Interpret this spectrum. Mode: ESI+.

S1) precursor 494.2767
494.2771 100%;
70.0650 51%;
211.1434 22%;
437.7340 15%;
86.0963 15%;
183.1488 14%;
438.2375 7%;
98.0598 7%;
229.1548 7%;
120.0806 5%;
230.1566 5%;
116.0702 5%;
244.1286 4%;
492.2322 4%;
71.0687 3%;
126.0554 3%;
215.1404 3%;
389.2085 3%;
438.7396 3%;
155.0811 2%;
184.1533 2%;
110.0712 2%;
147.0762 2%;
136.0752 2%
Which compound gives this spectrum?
Ion formula probably C27H36N5O4+. This ion alone may not settle the call. Estimated probability 0.63. RT 302 s.
Peak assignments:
70.0650: C4H8N+
86.0963: C5H12N+
98.0598: C5H8NO+
110.0712: C5H8N3+
116.0702: C5H10NO2+
126.0554: C6H8NO2+
155.0811: C7H11N2O2+
211.1434: C11H19N2O2+
229.1548: C11H21N2O3+
244.1286: C10H18N3O4+
438.2375: C25H32N3O4+ (C2H4N2 lost)
494.2771: precursor

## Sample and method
Organism or sample type: Burkholderia
MS platform: impact
Sample metadata: extract: solid-phase extraction; medium: LB; time: 48 h; strain: Burkholderia thailandensis E264
Data set: Burkholderia trimethoprim LB
